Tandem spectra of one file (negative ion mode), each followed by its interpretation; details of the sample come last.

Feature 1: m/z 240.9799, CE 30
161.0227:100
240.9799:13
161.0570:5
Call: [M-H]- of C9H6O6S; best candidate, uncertain: Umbelliferone sulfate, O=c1ccc2ccc(OS(=O)(=O)O)cc2o1. Likely class: Coumarins and derivatives. RT 1.0 min.
Peak assignments: 161.0227 C9H5O3-; 240.9799 C9H5O6S- (precursor)
Structure candidates for C9H6O6S [M-H]-, most likely first: 64% Umbelliferone sulfate, O=c1ccc2ccc(OS(=O)(=O)O)cc2o1; 36% something else

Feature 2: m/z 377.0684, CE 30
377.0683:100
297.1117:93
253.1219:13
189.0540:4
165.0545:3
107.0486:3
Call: Ion C18H17O7S-, likely [M-H]- of C18H18O7S; structure open. RT 1.1 min.

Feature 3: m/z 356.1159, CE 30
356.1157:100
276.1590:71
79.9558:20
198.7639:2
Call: Ion formula probably C16H22NO6S-. A better scan would help confirm this. RT 1.1 min.
Peak assignments: 276.1590 C16H22NO3-; 356.1157 C16H22NO6S- (precursor)
Structure candidates for C16H23NO6S [M-H]-, most likely first: 19% Desmethyltetrahydropiperine sulfate, O=C(CCCCc1ccc(O)c(OS(=O)(=O)O)c1)N1CCCCC1; 3% CCOC1Oc2ccc(N(CC(=O)CC)S(=O)(=O)O)cc2C1(C)C; 78% something else

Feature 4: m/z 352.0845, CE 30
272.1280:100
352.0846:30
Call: The ion is C16H18NO6S-. A better scan would help confirm this. RT 1.1 min.

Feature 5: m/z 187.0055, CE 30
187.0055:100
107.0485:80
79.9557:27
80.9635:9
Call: Ion C7H7O4S-, likely [M-H]- of C7H8O4S; structure open. A better scan would help confirm this. RT 1.1 min.
Peak assignments: 80.9635 HO3S-; 107.0485 C7H7O-; 187.0055 C7H7O4S- (precursor)
Structure candidates for C7H8O4S [M-H]-, most likely first: 13% p-Cresol sulfate, Cc1ccc(OS(=O)(=O)O)cc1; 8% o-cresol sulfate, Cc1ccccc1OS(=O)(=O)O; 5% 1-methyl-4-oxocyclohexa-2,5-diene-1-sulfonic acid, CC1(S(=O)(=O)O)C=CC(=O)C=C1; 4% 3-prop-2-enylfuran-2-sulfonic acid, C=CCc1ccoc1S(=O)(=O)O; 4% 4-methyl-5-oxocyclohexa-1,3-diene-1-sulfonic acid, CC1=CC=C(S(=O)(=O)O)CC1=O; 66% something else

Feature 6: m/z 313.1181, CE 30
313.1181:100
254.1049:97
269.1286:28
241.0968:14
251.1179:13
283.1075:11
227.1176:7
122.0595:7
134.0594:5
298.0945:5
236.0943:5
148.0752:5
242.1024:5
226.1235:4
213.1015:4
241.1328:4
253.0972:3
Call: Ion formula probably C17H17N2O4-. A better scan would help confirm this. RT 1.1 min.

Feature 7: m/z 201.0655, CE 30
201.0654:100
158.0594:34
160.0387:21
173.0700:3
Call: Ion C11H9N2O2-, likely [M-H]- of C11H10N2O2; structure open. RT 1.1 min.
Peak assignments: 158.0594 C10H8NO-; 160.0387 C9H6NO2-; 173.0700 C10H9N2O-; 201.0654 C11H9N2O2- (precursor)

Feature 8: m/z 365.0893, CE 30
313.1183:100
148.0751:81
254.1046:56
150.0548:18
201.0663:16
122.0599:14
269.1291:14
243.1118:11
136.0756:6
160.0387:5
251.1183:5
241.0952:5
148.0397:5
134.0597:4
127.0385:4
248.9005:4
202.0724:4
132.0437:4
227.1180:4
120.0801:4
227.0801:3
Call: Ion formula probably C17H18ClN2O5-. This ion alone may not settle the call. RT 1.1 min.
Peak assignments: 122.0599 C7H8NO-; 127.0385 C6H7O3-; 134.0597 C8H8NO-; 136.0756 C8H10NO-; 148.0397 C8H6NO2-; 148.0751 C9H10NO-; 150.0548 C8H8NO2-; 160.0387 C9H6NO2-; 201.0663 C10H14ClO2-; 241.0952 C14H13N2O2-; 243.1118 C14H15N2O2-; 254.1046 C15H14N2O2-•

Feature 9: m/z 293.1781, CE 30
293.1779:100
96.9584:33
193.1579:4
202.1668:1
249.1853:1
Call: Tentatively Myristyl sulfate, CCCCCCCCCCCCCCOS(=O)(=O)O or a related isomer (C14H30O4S, [M-H]-). RT 1.1 min.
Peak assignments: 96.9584 HO4S-; 193.1579 C13H21O-; 293.1779 C14H29O4S- (precursor)
Structure candidates for C14H30O4S [M-H]-, most likely first: 57% Myristyl sulfate, CCCCCCCCCCCCCCOS(=O)(=O)O; 23% sodium-tetradecyl-sulfate, CCCCC(CC)CCC(CC(C)C)OS(=O)(=O)O; 20% something else

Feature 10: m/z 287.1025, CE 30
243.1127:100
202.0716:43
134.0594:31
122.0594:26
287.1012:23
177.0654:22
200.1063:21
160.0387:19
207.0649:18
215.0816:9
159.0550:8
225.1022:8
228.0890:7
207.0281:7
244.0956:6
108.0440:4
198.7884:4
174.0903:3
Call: Ion formula probably C15H15N2O4-. RT 1.1 min.

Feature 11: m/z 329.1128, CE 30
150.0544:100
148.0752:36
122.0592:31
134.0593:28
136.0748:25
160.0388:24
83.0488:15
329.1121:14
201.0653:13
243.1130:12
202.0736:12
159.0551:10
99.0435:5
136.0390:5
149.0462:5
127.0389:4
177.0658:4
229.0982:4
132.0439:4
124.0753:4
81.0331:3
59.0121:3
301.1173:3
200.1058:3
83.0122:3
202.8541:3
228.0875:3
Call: Ion formula probably C17H17N2O5-. RT 1.1 min.
Peak assignments: 83.0488 C5H7O-; 99.0435 C5H7O2-; 122.0592 C7H8NO-; 127.0389 C6H7O3-; 134.0593 C8H8NO-; 136.0390 C7H6NO2-; 136.0748 C8H10NO-; 148.0752 C9H10NO-; 150.0544 C8H8NO2-; 159.0551 C9H7N2O-; 160.0388 C9H6NO2-; 201.0653 C11H9N2O2-; 202.0736 C11H10N2O2-•; 329.1121 C17H17N2O5- (precursor)

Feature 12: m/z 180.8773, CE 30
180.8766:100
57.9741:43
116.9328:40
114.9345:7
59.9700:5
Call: Likely inorganic or metal-containing ion. RT 1.1 min.

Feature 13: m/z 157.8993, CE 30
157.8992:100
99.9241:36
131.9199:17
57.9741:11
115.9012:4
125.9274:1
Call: Likely inorganic or metal-containing ion. RT 1.1 min.

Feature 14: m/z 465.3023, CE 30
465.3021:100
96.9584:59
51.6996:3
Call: Ion C27H45O4S-, likely [M-H]- of C27H46O4S; structure open. A better scan would help confirm this. RT 1.2 min.
Peak assignments: 96.9584 HO4S-; 465.3021 C27H45O4S- (precursor)
Structure candidates for C27H46O4S [M-H]-, most likely first: 35% cholesterol sulfate, CC(C)CCCC(C)C1CCC2C3CC=C4CC(OS(=O)(=O)O)CCC4(C)C3CCC12C; 10% CC(CCC(C)(C)C)C1CCC2C3CC=C4CC(OS(=O)(=O)O)CCC4(C)C3CCC12C; 9% CC(C)CCCC(C)C1CC2C3CC=C4CC(OS(=O)(=O)O)CCC4(C)C3CCC2(C)C1; 6% CC(C)CCCC(C)C1CCC2C3CC=C4CCCC(OS(=O)(=O)O)C4(C)C3CCC12C; 4% CCCCCCCCC1CCC2C3CC=C4CC(OS(=O)(=O)O)CCC4(C)C3CCC12C; 36% something else

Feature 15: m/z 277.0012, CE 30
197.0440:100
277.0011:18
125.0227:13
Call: Ion C9H9O8S-, likely [M-H]- of C9H10O8S; structure open. RT 1.2 min.
Peak assignments: 125.0227 C6H5O3-; 197.0440 C9H9O5-; 277.0011 C9H9O8S- (precursor)
Structure candidates for C9H10O8S [M-H]-, most likely first: 7% 2-hydroxy-3-[4-hydroxy-3-(sulfooxy)phenyl]propanoic acid, O=C(O)C(O)Cc1ccc(O)c(OS(=O)(=O)O)c1; 5% Ethyl gallate 3-sulfate, CCOC(=O)c1cc(O)c(O)c(OS(=O)(=O)O)c1; 88% something else

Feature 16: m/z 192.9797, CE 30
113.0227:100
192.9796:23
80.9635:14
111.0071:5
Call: Ion formula probably C5H5O6S-. RT 1.2 min.
Peak assignments: 80.9635 HO3S-; 111.0071 C5H3O3-; 113.0227 C5H5O3-; 192.9796 C5H5O6S- (precursor)

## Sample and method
Organism or sample type: Homo sapiens
Acquired on: Thermo Q Exactive Plus Orbitrap
Preparation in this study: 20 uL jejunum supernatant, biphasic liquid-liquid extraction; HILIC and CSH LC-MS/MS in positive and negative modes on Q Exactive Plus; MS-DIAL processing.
Material: jejunum lumen supernatant
Time: time point 12
Method: HILIC, negative mode
This injection: factor: Time point 12
Dataset: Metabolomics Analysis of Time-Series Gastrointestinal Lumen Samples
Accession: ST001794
